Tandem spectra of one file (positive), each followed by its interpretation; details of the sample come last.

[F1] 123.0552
78.033 18 C5H4N+
80.049 77 C5H6N+
83.059 5
96.043 13 C5H6NO+
105.045 4 C6H5N2+
106.028 4 C6H4NO+
107.056 3
123.056 100 C6H7N2O+ precursor
Assignment: [M+H]+ of C6H6N2O, probably Nicotinamide, NC(=O)c1cccnc1. Elutes at 5.6 min.
Possible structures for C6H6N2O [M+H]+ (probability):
Nicotinamide, NC(=O)c1cccnc1: 89%
none of these: 11%

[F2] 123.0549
78.033 15 C5H4N+
80.049 71 C5H6N+
81.056 3
83.060 6
96.043 9 C5H6NO+
106.030 3 C6H4NO+
110.084 2
123.055 100 C6H7N2O+ precursor
Assignment: [M+H]+ of C6H6N2O, probably Nicotinamide, NC(=O)c1cccnc1. Elutes at 5.6 min.
Possible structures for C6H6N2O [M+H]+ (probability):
Nicotinamide, NC(=O)c1cccnc1: 89%
none of these: 11%

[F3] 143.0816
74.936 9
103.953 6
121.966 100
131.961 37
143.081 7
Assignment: Likely formula C6H10N2O2 ([M+H]+, ion C6H11N2O2+). Some main peaks are unassigned, so the spectrum may be mixed. Elutes at 5.6 min.

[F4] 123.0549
78.033 9 C5H4N+
80.049 97 C5H6N+
81.051 3
83.061 7
96.045 17 C5H6NO+
123.056 100 C6H7N2O+ precursor
Assignment: [M+H]+ of C6H6N2O, probably Nicotinamide, NC(=O)c1cccnc1. Elutes at 5.6 min.
Possible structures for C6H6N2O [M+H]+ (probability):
Nicotinamide, NC(=O)c1cccnc1: 89%
none of these: 11%

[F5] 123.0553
78.034 9 C5H4N+
79.041 6
80.049 49 C5H6N+
83.059 5
84.056 2
95.048 2
95.063 3
96.044 6 C5H6NO+
106.030 5 C6H4NO+
123.055 100 C6H7N2O+ precursor
Assignment: [M+H]+ of C6H6N2O, probably Nicotinamide, NC(=O)c1cccnc1. Elutes at 5.7 min.
Possible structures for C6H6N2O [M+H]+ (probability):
Nicotinamide, NC(=O)c1cccnc1: 88%
none of these: 12%

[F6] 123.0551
78.034 10 C5H4N+
80.050 63 C5H6N+
83.060 11
96.043 7 C5H6NO+
106.029 4 C6H4NO+
123.055 100 C6H7N2O+ precursor
Assignment: [M+H]+ of C6H6N2O, probably Nicotinamide, NC(=O)c1cccnc1. Elutes at 5.7 min.
Possible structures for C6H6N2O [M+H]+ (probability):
Nicotinamide, NC(=O)c1cccnc1: 88%
none of these: 12%

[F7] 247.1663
79.054 6 C6H7+
83.061 5 C4H7N2+
124.086 100 C6H10N3+
148.087 27 C8H10N3+
149.081 7 C7H9N4+
165.121 7
166.094 6
188.119 11 C11H14N3+
202.219 6
206.138 6 C10H16N5+
Assignment: Composition C12H19N6+; not identified further. A better scan would help confirm this. Elutes at 5.7 min.

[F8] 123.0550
78.033 10 C5H4N+
80.049 57 C5H6N+
82.067 2
83.060 11
96.045 14 C5H6NO+
107.062 3
123.055 100 C6H7N2O+ precursor
Assignment: [M+H]+ of C6H6N2O, probably Nicotinamide, NC(=O)c1cccnc1. Class: Pyridines and derivatives. Elutes at 5.7 min.
Possible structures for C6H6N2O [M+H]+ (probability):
Nicotinamide, NC(=O)c1cccnc1: 88%
none of these: 12%

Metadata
Organism or sample type: Mus musculus
Mass spectrometer: maXis
Material: heart tissue
Health: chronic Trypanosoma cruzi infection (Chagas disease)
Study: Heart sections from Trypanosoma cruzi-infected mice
